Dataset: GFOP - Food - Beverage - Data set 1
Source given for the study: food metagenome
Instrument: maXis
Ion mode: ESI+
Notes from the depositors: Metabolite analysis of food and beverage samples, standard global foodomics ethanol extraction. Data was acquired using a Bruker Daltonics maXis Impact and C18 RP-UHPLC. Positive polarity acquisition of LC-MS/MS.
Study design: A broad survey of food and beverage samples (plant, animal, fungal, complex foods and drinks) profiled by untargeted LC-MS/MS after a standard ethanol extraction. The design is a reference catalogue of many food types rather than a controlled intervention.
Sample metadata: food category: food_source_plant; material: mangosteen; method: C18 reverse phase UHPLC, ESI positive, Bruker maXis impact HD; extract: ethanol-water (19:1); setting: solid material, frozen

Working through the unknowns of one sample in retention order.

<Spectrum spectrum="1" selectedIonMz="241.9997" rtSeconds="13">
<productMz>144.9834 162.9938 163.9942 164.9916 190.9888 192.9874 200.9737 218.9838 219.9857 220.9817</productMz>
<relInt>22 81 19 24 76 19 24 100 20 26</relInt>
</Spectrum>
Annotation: Likely inorganic or metal-containing ion. A better scan would help confirm this. Estimated probability 0.78.

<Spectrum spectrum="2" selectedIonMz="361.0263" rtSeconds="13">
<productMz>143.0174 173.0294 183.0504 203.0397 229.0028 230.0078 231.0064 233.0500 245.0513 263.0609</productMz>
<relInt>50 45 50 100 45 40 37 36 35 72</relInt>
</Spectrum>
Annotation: Likely inorganic or metal-containing ion. A better scan would help confirm this. Estimated probability 0.78.

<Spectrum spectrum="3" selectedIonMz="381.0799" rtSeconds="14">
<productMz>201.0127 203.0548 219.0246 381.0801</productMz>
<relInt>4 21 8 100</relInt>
<ion>"" "C8H11O6+ (C7H7NaO4 lost)" "" "precursor"</ion>
</Spectrum>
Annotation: Composition C15H18NaO10+; not identified further. A better scan would help confirm this. Estimated probability 0.94.

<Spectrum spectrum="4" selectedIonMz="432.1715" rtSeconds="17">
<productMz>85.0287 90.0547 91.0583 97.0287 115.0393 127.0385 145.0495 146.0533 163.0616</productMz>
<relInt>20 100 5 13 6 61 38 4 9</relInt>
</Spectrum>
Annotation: Small ions: 145.0495 C6H9O4+, 115.0393 C5H7O3+, 97.0287 C5H5O2+, 90.0547 C3H8NO2+, 85.0287 C4H5O2+. No confident formula. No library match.

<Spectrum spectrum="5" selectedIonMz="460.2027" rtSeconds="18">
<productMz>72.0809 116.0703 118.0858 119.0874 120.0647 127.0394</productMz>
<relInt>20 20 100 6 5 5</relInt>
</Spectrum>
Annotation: Small ions: 127.0394 C6H7O3+, 118.0858 C5H12NO2+, 116.0703 C5H10NO2+, 72.0809 C4H10N+. No confident formula. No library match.

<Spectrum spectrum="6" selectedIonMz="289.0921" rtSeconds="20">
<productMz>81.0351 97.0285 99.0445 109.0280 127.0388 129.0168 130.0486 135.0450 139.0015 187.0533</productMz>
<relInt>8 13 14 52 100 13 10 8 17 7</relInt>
<ion>"" "C5H5O2+ (C7H12O6 lost)" "C5H7O2+ (C7H10O6 lost)" "C6H5O2+ (C6H12O6 lost)" "C6H7O3+ (C6H10O5 lost)" "" "" "C8H7O2+ (C4H10O6 lost)" "" ""</ion>
</Spectrum>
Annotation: Ion formula probably C12H17O8+. A better scan would help confirm this. Estimated probability 0.84.

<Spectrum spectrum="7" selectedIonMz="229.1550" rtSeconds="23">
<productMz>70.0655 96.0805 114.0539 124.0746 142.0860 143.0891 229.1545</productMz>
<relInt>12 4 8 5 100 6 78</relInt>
<ion>"C4H8N+ (C7H13NO3 lost)" "C6H10N+ (C5H11NO3 lost)" "" "" "C7H12NO2+ (C4H9NO lost)" "" "precursor"</ion>
</Spectrum>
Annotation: Tentatively Tmap, CC(C(=O)N1CCCC1C(=O)[O-])[N+](C)(C)C (C11H21N2O3, [M]+). Estimated probability 0.69.
Possible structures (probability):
- Tmap, CC(C(=O)N1CCCC1C(=O)[O-])[N+](C)(C)C as [M]+: 0.69
- C[N+](C)(C)CCC(=O)N1CCCC1C(=O)O as [M]+ (in silico): 0.03
- none of these: 0.28

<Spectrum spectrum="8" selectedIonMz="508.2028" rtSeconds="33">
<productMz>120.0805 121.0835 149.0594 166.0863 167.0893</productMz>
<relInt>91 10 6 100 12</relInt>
<ion>"C8H10N+" "" "C9H9O2+" "C9H12NO2+" ""</ion>
</Spectrum>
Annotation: Ion formula probably C21H34NO13+. Another ion of the same compound would help confirm this. Estimated probability 0.52.

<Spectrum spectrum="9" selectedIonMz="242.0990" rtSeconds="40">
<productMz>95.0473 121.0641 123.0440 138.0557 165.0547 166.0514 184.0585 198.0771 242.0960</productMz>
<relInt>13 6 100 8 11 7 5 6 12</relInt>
<ion>"C4H8NaO+ (C5H9NO4 lost)" "C8H9O+ (CH8NNaO4 lost)" "C7H7O2+ (C2H10NNaO3 lost)" "C7H8NO2+ (C2H9NaO3 lost)" "C9H9O3+ (H8NNaO2 lost)" "" "C6H11NNaO4+ (C3H6O lost)" "" ""</ion>
</Spectrum>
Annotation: Likely pantothenic acid, CC(C)(CO)C(O)C(=O)NCCC(=O)O (C9H17NO5, [M+Na]+). Another ion of the same compound would help confirm this. Estimated probability 0.79.

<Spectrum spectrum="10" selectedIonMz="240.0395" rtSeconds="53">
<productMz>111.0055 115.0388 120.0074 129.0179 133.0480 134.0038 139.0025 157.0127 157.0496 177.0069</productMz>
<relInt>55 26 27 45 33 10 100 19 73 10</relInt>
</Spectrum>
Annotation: No confident formula. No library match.

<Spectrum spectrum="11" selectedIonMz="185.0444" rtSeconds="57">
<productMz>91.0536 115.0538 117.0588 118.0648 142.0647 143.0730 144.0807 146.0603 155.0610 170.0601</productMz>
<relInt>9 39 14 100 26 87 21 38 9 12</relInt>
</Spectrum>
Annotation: Composition C8H9O5+; not identified further. A better scan would help confirm this. Some main peaks are unassigned, so the spectrum may be mixed.

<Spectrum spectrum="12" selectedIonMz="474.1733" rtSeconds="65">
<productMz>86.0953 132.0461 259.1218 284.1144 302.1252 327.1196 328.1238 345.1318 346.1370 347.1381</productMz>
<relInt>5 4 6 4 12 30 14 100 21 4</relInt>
<ion>"" "" "" "C14H14N5O2+ (C6H10N2O5 lost)" "C14H16N5O3+ (C6H8N2O4 lost)" "" "" "" "" ""</ion>
</Spectrum>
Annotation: Likely Folinic acid, Nc1nc(=O)c2c([nH]1)NCC(CNc1ccc(C(=O)NC(CCC(=O)O)C(=O)O)cc1)N2C=O (C20H23N7O7, [M+H]+). Class: Carboxylic acids and derivatives. Estimated probability 0.75.
Possible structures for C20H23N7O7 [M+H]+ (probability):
- Folinic acid, Nc1nc(=O)c2c([nH]1)NCC(CNc1ccc(C(=O)NC(CCC(=O)O)C(=O)O)cc1)N2C=O: 0.75
- CN1C(=O)c2nc(N)nc(=O)n2CC1CNc1ccc(C(=O)NC(CCC(=O)O)C(=O)O)cc1: 0.05
- 10-Formyltetrahydrofolate, Nc1nc2c(c(=O)[nH]1)NC(CN(C=O)c1ccc(C(=O)NC(CCC(=O)O)C(=O)O)cc1)CN2: 0.03
- none of these: 0.17

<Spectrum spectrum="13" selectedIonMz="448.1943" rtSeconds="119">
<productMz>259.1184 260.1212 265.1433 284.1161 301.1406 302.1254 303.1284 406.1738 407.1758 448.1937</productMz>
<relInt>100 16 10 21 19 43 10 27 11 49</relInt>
<ion>"" "" "" "C16H16N2O3+•" "" "C14H16N5O3+ (C5H10N2O3 lost)" "" "C18H24N5O6+ (CH2N2 lost)" "" "precursor"</ion>
</Spectrum>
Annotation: Tentatively NC1=NC2NCC(CNc3ccc(C(=O)NC(CCC(=O)O)C(=O)O)cc3)NC2C(=O)N1 (C19H25N7O6, [M+H]+). Class: Carboxylic acids and derivatives. Estimated probability 0.56.
Possible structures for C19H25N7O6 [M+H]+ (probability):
- NC1=NC2NCC(CNc3ccc(C(=O)NC(CCC(=O)O)C(=O)O)cc3)NC2C(=O)N1: 0.56
- none of these: 0.44

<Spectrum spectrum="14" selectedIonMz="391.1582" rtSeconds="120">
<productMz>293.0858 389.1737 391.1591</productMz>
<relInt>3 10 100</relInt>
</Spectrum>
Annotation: Ion formula probably C15H28NaO10+. Another ion of the same compound would help confirm this.

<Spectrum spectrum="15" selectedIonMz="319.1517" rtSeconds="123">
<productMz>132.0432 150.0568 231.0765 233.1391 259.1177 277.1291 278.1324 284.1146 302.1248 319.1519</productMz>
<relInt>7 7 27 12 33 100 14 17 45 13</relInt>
<ion>"" "" "C12H11N2O3+ (C2H8N4 lost)" "C12H17N4O+ (C2H2N2O2 lost)" "" "C13H17N4O3+ (CH2N2 lost)" "" "C14H14N5O2+ (H2O + NH3 lost)" "C14H16N5O3+ (NH3 lost)" "precursor"</ion>
</Spectrum>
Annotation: Ion formula probably C14H19N6O3+. Estimated probability 0.77.

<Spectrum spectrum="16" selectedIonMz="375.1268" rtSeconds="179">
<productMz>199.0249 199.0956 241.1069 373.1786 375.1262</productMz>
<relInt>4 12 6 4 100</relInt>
<ion>"" "C10H15O4+ (C4H9NaO6 lost)" "C12H17O5+ (C2H7NaO5 lost)" "" "precursor"</ion>
</Spectrum>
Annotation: Ion formula probably C14H24NaO10+. Estimated probability 0.62.

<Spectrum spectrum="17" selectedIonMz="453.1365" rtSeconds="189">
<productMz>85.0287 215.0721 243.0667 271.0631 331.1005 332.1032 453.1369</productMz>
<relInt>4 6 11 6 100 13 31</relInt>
<ion>"C4H5O2+" "" "" "" "C12H20NaO9+ (C7H6O2 lost)" "" "precursor"</ion>
</Spectrum>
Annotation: Ion formula probably C19H26NaO11+. A better scan would help confirm this. Estimated probability 0.77.
Possible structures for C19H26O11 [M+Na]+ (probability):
- OCC1OC(OC2OC3COC(c4ccccc4)OC3C(O)C2O)C(O)C(O)C1O: 0.10
- OCC1OC(CO)(OC2OC3COC(c4ccccc4)OC3C(O)C2O)C(O)C1O (in silico): 0.05
- OCC1OC(O)C(O)C(O)C1OC1OC2COC(c3ccccc3)OC2C(O)C1O: 0.04
- none of these: 0.81

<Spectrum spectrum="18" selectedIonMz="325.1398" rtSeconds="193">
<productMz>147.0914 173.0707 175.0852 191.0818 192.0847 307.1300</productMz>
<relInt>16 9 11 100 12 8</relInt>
<ion>"C9H11N2+ (C6H10O6 lost)" "C10H9N2O+ (C5H12O5 lost)" "" "C10H11N2O2+ (C5H10O4 lost)" "" "C15H19N2O5+ (H2O lost)"</ion>
</Spectrum>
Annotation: Likely Quinoxalinedione + 2Methyl +, Cc1cc2[nH]c(=O)c(=O)n(CC(O)C(O)C(O)CO)c2cc1C (C15H20N2O6, [M+H]+). Class: Diazanaphthalenes. Estimated probability 0.78.
Possible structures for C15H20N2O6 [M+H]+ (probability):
- Quinoxalinedione + 2Methyl +, Cc1cc2[nH]c(=O)c(=O)n(CC(O)C(O)C(O)CO)c2cc1C: 0.78
- Cc1cc2[nH]c(=O)c(=O)[nH]c2c(CC(O)C(O)C(O)CO)c1C: 0.05
- none of these: 0.17

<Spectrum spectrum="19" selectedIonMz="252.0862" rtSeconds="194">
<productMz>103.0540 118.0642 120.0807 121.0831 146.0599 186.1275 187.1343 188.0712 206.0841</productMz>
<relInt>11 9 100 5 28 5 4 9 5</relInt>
<ion>"C8H7+ (C4H7NO5 lost)" "C8H8N+ (C4H6O5 lost)" "C8H10N+ (C4H4O5 lost)" "" "C9H8NO+ (C3H6O4 lost)" "" "" "C11H10NO2+ (CH2O2 + H2O lost)" ""</ion>
</Spectrum>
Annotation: Tentatively n-carboxyacetyl-d-phenylalanine, O=C(O)CC(=O)NC(Cc1ccccc1)C(=O)O (C12H13NO5, [M+H]+). Estimated probability 0.52.
Possible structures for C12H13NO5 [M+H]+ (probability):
- n-carboxyacetyl-d-phenylalanine, O=C(O)CC(=O)NC(Cc1ccccc1)C(=O)O: 0.52
- none of these: 0.48

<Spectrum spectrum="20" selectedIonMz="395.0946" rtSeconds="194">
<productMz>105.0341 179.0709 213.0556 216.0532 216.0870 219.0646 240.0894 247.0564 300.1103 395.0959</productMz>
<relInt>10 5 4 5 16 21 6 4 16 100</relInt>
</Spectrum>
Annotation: Composition C16H20NaO10+; not identified further. A better scan would help confirm this.

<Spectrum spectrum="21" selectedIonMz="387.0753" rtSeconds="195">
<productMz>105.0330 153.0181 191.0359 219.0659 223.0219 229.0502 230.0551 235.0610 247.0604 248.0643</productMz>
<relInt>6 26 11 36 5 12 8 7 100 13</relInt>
<ion>"C7H5O+" "C7H5O4+" "" "C12H11O4+ (C4H8O5S lost)" "" "C13H9O4+ (C3H10O5S lost)" "" "C12H11O5+ (C4H8O4S lost)" "C13H11O5+ (C3H8O4S lost)" ""</ion>
</Spectrum>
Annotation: Ion formula probably C16H19O9S+. Estimated probability 0.59.

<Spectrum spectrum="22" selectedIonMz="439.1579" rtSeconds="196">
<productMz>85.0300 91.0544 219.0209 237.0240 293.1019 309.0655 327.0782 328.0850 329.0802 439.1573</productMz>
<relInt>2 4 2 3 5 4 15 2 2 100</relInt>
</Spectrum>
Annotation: Composition C19H28NaO10+; not identified further. A better scan would help confirm this.

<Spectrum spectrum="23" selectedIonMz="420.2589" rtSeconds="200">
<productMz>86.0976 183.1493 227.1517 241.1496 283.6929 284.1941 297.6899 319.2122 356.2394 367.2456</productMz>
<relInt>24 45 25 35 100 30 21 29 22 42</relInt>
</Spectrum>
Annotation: No confident formula. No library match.

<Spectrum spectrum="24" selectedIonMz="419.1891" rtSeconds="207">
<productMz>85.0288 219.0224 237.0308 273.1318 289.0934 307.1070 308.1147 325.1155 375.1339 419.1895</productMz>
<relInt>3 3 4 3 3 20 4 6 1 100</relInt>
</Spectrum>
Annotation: Composition C17H32NaO10+; not identified further. Another ion of the same compound would help confirm this.

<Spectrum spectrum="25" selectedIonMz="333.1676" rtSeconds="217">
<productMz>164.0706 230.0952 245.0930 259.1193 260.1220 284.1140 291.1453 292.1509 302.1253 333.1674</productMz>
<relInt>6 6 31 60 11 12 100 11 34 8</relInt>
<ion>"C9H10NO2+ (C6H11N5O lost)" "" "C13H13N2O3+ (C2H8N4 lost)" "C13H15N4O2+ (C2H6N2O lost)" "" "C14H14N5O2+ (CH7NO lost)" "C14H19N4O3+ (CH2N2 lost)" "" "C14H16N5O3+ (CH5N lost)" "precursor"</ion>
</Spectrum>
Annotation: Ion C15H21N6O3+, likely [M+H]+ of C15H20N6O3; structure open. Estimated probability 0.71.

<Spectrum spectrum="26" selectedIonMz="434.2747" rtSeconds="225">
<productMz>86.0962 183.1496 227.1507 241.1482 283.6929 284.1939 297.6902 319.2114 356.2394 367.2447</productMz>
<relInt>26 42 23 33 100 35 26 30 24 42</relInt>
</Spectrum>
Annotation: Small ions: 86.0962 C5H12N+. No confident formula. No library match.

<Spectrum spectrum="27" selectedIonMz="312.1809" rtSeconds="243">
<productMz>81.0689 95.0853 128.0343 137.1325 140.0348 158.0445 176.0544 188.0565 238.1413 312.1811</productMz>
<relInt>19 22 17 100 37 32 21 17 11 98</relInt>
<ion>"C6H9+" "C7H11+" "C5H6NO3+ (C11H20O2 lost)" "C10H17+ (C6H9NO5 lost)" "C6H6NO3+ (C10H20O2 lost)" "C6H8NO4+ (C10H18O lost)" "C6H10NO5+ (C10H16 lost)" "" "" "precursor"</ion>
</Spectrum>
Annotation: Ion C16H26NO5+, likely [M+H]+ of C16H25NO5; structure open. Estimated probability 0.75.

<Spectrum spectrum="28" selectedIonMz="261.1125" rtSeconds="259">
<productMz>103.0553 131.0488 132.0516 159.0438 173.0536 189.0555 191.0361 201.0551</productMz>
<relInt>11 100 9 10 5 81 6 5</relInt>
<ion>"" "C9H7O+ (C6H10O3 lost)" "" "C10H7O2+ (C5H10O2 lost)" "" "C11H9O3+ (C4H8O lost)" "" "C12H9O3+ (C3H8O lost)"</ion>
</Spectrum>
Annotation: Tentatively Isomeranzin, COc1ccc2ccc(=O)oc2c1CC(=O)C(C)C or a related isomer (C15H16O4, [M+H]+). Class: Coumarins and derivatives. Estimated probability 0.56.
Possible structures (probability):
- Meranzin, COc1ccc2ccc(=O)oc2c1CC(O)C(C)(C)O as [M+H-H2O]+: 0.13
- Isomeranzin, COc1ccc2ccc(=O)oc2c1CC(=O)C(C)C as [M+H]+: 0.09
- Meranzin, COc1ccc2ccc(=O)oc2c1CC1OC1(C)C as [M+H]+: 0.08
- none of these: 0.70

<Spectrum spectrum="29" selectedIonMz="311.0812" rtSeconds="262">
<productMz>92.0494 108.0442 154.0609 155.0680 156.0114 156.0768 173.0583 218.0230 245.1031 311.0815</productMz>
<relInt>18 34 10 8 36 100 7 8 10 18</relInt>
<ion>"C6H6N+" "C6H6NO+" "C6H8N3O2+ (C6H7NO2S lost)" "" "C6H6NO2S+ (C6H9N3O2 lost)" "C6H10N3O2+ (C6H5NO2S lost)" "" "C6H8N3O4S+ (C6H7N lost)" "C12H13N4O2+ (H2O2S lost)" "precursor"</ion>
</Spectrum>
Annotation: Likely Sulfadimethoxine, COc1cc(NS(=O)(=O)c2ccc(N)cc2)nc(OC)n1 (C12H14N4O4S, [M+H]+). Class: Benzene and substituted derivatives. Estimated probability 0.79.
Possible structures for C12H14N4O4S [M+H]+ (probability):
- Sulfadimethoxine, COc1cc(NS(=O)(=O)c2ccc(N)cc2)nc(OC)n1: 0.79
- sulphamoprine, COc1cc(OC)nc(NS(=O)(=O)c2ccc(N)cc2)n1: 0.09
- Sulfadoxine, COc1ncnc(NS(=O)(=O)c2ccc(N)cc2)c1OC: 0.05
- none of these: 0.07

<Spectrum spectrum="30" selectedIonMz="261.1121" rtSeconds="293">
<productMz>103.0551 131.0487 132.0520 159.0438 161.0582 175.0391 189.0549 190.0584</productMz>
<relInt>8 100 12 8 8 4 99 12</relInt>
<ion>"C8H7+ (C7H10O4 lost)" "C9H7O+ (C6H10O3 lost)" "" "C10H7O2+ (C5H10O2 lost)" "" "C10H7O3+ (C5H10O lost)" "C11H9O3+ (C4H8O lost)" ""</ion>
</Spectrum>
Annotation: Tentatively Isomeranzin, COc1ccc2ccc(=O)oc2c1CC(=O)C(C)C or a related isomer (C15H16O4, [M+H]+). Class: Coumarins and derivatives. Estimated probability 0.56.
Possible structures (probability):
- Meranzin, COc1ccc2ccc(=O)oc2c1CC(O)C(C)(C)O as [M+H-H2O]+: 0.13
- Isomeranzin, COc1ccc2ccc(=O)oc2c1CC(=O)C(C)C as [M+H]+: 0.09
- Meranzin, COc1ccc2ccc(=O)oc2c1CC1OC1(C)C as [M+H]+: 0.08
- none of these: 0.70
